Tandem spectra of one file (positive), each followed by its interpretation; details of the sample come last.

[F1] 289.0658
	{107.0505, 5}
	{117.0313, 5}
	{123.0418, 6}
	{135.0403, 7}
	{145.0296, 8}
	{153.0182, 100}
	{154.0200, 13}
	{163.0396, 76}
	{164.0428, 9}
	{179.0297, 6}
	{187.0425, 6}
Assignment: [M+H]+ of C15H12O6; probably Eriodictyol, O=C1CC(c2ccc(O)c(O)c2)Oc2cc(O)cc(O)c21 or a near isomer. Likely class: Linear 1,3-diarylpropanoids. RT = 7.8 min.
Annotated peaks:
163.0396 = C9H7O3+
153.0182 = C7H5O4+
145.0296 = C9H5O2+
107.0505 = C7H7O+
Chance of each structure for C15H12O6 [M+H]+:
0.46 Eriodictyol, O=C1CC(c2ccc(O)c(O)c2)Oc2cc(O)cc(O)c21
0.22 2',3,4,4',6'-pentahydroxychalcone, O=C(C=Cc1ccc(O)c(O)c1)c1c(O)cc(O)cc1O
0.32 not listed

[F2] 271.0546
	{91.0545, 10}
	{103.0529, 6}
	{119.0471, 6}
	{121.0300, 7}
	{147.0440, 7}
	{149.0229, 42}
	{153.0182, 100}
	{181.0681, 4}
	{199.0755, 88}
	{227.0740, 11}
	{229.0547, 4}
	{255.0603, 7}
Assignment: Probably not a sample metabolite as such: calcium adduct ion, CaC13H13NO3+. RT = 9.2 min

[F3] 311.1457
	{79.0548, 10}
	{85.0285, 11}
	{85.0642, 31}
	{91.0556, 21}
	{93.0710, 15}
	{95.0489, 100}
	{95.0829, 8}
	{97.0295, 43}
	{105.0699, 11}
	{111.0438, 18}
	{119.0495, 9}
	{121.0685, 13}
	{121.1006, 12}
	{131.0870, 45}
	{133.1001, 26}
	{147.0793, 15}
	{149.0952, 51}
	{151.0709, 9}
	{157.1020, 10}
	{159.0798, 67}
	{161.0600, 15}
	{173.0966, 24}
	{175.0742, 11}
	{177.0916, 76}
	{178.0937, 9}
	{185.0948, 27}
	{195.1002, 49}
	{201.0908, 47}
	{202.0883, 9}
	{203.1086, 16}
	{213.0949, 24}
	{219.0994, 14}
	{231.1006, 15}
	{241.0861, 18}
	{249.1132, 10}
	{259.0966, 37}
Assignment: Best ion formula, uncertain: C16H23O6+. A better scan would help confirm this. RT = 8.3 min.
Annotated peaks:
259.0966 = C15H15O4+ (CH8O2 lost)
249.1132 = C14H17O4+ (C2H6O2 lost)
241.0861 = C15H13O3+ (CH10O3 lost)
231.1006 = C14H15O3+ (C2H8O3 lost)
219.0994 = C13H15O3+ (C3H8O3 lost)
203.1086 = C13H15O2+
201.0908 = C13H13O2+
195.1002 = C11H15O3+
185.0948 = C13H13O+
177.0916 = C11H13O2+
175.0742 = C11H11O2+
173.0966 = C12H13O+
161.0600 = C10H9O2+
159.0798 = C11H11O+
157.1020 = C12H13+
149.0952 = C10H13O+
147.0793 = C10H11O+
133.1001 = C10H13+
131.0870 = C10H11+
121.1006 = C9H13+
119.0495 = C8H7O+
111.0438 = C6H7O2+
105.0699 = C8H9+
97.0295 = C5H5O2+
95.0489 = C6H7O+
93.0710 = C7H9+
91.0556 = C7H7+
85.0642 = C5H9O+
85.0285 = C4H5O2+
79.0548 = C6H7+

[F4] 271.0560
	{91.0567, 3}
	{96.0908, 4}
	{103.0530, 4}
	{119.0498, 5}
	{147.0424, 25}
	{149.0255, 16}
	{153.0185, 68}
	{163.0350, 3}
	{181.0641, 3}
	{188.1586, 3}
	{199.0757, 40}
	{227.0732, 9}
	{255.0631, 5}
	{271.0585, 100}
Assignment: Probably not a sample metabolite as such: calcium adduct ion, CaC13H13NO3+. RT = 9.2 min

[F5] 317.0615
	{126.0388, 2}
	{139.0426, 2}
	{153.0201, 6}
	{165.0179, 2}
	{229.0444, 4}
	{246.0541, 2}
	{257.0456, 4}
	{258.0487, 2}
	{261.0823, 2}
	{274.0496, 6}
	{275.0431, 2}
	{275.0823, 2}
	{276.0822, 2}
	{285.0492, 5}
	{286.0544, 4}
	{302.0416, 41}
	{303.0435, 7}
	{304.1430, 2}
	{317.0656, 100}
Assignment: Best ion formula, uncertain: C16H13O7+. RT = 9.7 min.
Annotated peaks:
317.0656 = precursor
257.0456 = C14H9O5+ (C2H4O2 lost)
165.0179 = C8H5O4+

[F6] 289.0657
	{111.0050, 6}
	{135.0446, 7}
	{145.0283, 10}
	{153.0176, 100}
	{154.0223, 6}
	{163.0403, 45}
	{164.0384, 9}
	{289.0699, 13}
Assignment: Likely formula C15H12O6 ([M+H]+, ion C15H13O6+). RT = 7.9 min.
Annotated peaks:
289.0699 = precursor
163.0403 = C9H7O3+
153.0176 = C7H5O4+
145.0283 = C9H5O2+
135.0446 = C8H7O2+
Chance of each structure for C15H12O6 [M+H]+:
0.26 Eriodictyol, O=C1CC(c2ccc(O)c(O)c2)Oc2cc(O)cc(O)c21
0.07 Okanin, O=C(C=Cc1ccc(O)c(O)c1)c1ccc(O)c(O)c1O
0.04 2',3,4,4',6'-pentahydroxychalcone, O=C(C=Cc1ccc(O)c(O)c1)c1c(O)cc(O)cc1O
0.63 not listed

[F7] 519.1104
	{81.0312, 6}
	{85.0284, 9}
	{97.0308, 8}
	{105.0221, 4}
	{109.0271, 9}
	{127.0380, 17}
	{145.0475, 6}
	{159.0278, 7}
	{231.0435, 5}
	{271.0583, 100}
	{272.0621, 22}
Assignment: Ion formula C24H23O13+; adduct and structure open. A better scan would help confirm this. RT = 8.0 min.
Annotated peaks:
271.0583 = C15H11O5+
159.0278 = C6H7O5+
145.0475 = C6H9O4+
127.0380 = C6H7O3+
109.0271 = C6H5O2+
85.0284 = C4H5O2+

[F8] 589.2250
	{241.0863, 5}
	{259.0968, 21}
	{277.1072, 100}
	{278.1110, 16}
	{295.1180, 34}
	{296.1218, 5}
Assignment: Best ion formula, uncertain: C30H37O12+. RT = 6.9 min.
Annotated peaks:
295.1180 = C15H19O6+
277.1072 = C15H17O5+
259.0968 = C15H15O4+
241.0863 = C15H13O3+

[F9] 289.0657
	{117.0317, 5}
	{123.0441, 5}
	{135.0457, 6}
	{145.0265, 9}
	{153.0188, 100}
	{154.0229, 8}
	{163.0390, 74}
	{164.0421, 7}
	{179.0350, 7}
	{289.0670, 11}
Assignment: [M+H]+ of C15H12O6; probably Eriodictyol, O=C1CC(c2ccc(O)c(O)c2)Oc2cc(O)cc(O)c21 or a near isomer. Likely class: Linear 1,3-diarylpropanoids. RT = 7.9 min.
Annotated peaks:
289.0670 = precursor
179.0350 = C9H7O4+
163.0390 = C9H7O3+
153.0188 = C7H5O4+
145.0265 = C9H5O2+
135.0457 = C8H7O2+
123.0441 = C7H7O2+
117.0317 = C8H5O+
Chance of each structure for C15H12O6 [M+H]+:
0.46 Eriodictyol, O=C1CC(c2ccc(O)c(O)c2)Oc2cc(O)cc(O)c21
0.22 2',3,4,4',6'-pentahydroxychalcone, O=C(C=Cc1ccc(O)c(O)c1)c1c(O)cc(O)cc1O
0.32 not listed

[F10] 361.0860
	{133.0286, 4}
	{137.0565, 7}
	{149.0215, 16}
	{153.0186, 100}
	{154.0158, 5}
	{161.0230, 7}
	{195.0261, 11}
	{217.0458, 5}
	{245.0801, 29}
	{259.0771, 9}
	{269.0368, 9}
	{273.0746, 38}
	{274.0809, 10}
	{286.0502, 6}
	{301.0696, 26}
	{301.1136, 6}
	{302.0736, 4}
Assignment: [M+H]+ of C18H16O8; probably COc1ccc(C2Oc3cc(O)cc(O)c3C(=O)C2OC(C)=O)cc1O or a near isomer. Likely class: Flavonoids. RT = 9.8 min.
Annotated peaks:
301.0696 = C16H13O6+ (C2H4O2 lost)
273.0746 = C15H13O5+ (C3H4O3 lost)
245.0801 = C14H13O4+
161.0230 = C9H5O3+
153.0186 = C7H5O4+
149.0215 = C8H5O3+
133.0286 = C8H5O2+
Chance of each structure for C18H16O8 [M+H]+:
0.25 COc1ccc(C2Oc3cc(O)cc(O)c3C(=O)C2OC(C)=O)cc1O
0.15 COc1cc(C2Oc3cc(O)cc(O)c3C(=O)C2OC(C)=O)ccc1O
0.60 not listed

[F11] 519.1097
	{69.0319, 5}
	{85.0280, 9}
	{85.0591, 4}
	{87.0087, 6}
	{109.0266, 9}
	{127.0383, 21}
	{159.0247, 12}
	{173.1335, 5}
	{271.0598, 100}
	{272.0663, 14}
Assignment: Best ion formula, uncertain: C24H23O13+. RT = 8.0 min.
Annotated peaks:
271.0598 = C15H11O5+
173.1335 = C13H17+
127.0383 = C6H7O3+
109.0266 = C6H5O2+
87.0087 = C3H3O3+
85.0280 = C4H5O2+
69.0319 = C4H5O+

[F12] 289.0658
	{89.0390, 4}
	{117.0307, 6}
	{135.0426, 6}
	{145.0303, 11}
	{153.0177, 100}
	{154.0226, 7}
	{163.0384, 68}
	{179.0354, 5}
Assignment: [M+H]+ of C15H12O6; probably Eriodictyol, O=C1CC(c2ccc(O)c(O)c2)Oc2cc(O)cc(O)c21 or a near isomer. RT = 7.9 min.
Annotated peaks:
179.0354 = C9H7O4+
163.0384 = C9H7O3+
153.0177 = C7H5O4+
135.0426 = C8H7O2+
89.0390 = C7H5+
Chance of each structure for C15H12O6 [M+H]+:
0.47 Eriodictyol, O=C1CC(c2ccc(O)c(O)c2)Oc2cc(O)cc(O)c21
0.22 2',3,4,4',6'-pentahydroxychalcone, O=C(C=Cc1ccc(O)c(O)c1)c1c(O)cc(O)cc1O
0.31 not listed

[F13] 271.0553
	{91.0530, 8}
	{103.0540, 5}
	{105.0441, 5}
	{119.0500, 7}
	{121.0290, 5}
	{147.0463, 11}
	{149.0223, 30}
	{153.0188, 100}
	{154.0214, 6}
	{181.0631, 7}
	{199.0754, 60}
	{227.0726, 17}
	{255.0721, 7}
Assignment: Probably not a sample metabolite as such: calcium adduct ion, CaC13H13NO3+. RT = 9.2 min

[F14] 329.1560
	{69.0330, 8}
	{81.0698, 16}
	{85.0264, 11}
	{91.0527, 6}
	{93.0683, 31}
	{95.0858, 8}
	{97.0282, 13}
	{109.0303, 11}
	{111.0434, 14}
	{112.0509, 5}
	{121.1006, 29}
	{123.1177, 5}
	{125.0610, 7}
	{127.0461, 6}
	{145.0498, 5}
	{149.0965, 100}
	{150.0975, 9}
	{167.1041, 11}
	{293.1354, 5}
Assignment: Likely formula C16H26O8 ([M+H-H2O]+, ion C16H25O7+). A better scan would help confirm this. RT = 8.3 min.
Annotated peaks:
293.1354 = C16H21O5+ (2 H2O lost)
149.0965 = C10H13O+
145.0498 = C6H9O4+
125.0610 = C7H9O2+
123.1177 = C9H15+
121.1006 = C9H13+
111.0434 = C6H7O2+
97.0282 = C5H5O2+
95.0858 = C7H11+
93.0683 = C7H9+
91.0527 = C7H7+
81.0698 = C6H9+
69.0330 = C4H5O+
Chance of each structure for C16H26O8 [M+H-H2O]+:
0.15 Eucalmaidin a, CC(C)(O)C1CC=C(C(=O)OCC2OC(O)C(O)C(O)C2O)CC1
0.14 CC(C)(O)C1CC=C(C(=O)OCC(O)C(O)C(O)C(O)C=O)CC1
0.71 not listed

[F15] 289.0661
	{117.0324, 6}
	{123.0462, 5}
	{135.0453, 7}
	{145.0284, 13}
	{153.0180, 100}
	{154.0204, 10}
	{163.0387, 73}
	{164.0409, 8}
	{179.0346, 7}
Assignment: Likely formula C15H12O6 ([M+H]+, ion C15H13O6+). RT = 7.9 min.
Annotated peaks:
179.0346 = C9H7O4+
163.0387 = C9H7O3+
153.0180 = C7H5O4+
145.0284 = C9H5O2+
135.0453 = C8H7O2+
117.0324 = C8H5O+
Chance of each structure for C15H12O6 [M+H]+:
0.26 Eriodictyol, O=C1CC(c2ccc(O)c(O)c2)Oc2cc(O)cc(O)c21
0.07 Okanin, O=C(C=Cc1ccc(O)c(O)c1)c1ccc(O)c(O)c1O
0.04 2',3,4,4',6'-pentahydroxychalcone, O=C(C=Cc1ccc(O)c(O)c1)c1c(O)cc(O)cc1O
0.63 not listed

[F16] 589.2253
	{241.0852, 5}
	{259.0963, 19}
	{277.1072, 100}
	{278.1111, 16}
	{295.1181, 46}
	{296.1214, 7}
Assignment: Best ion formula, uncertain: C30H37O12+. RT = 6.9 min.
Annotated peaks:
295.1181 = C15H19O6+
277.1072 = C15H17O5+
259.0963 = C15H15O4+
241.0852 = C15H13O3+

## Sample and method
Organism: Eremophila saligna
MS platform: micrOTOF-Q II
Setting: eremean
Phylogenetic clade: ag
Material: leaf extract
Study: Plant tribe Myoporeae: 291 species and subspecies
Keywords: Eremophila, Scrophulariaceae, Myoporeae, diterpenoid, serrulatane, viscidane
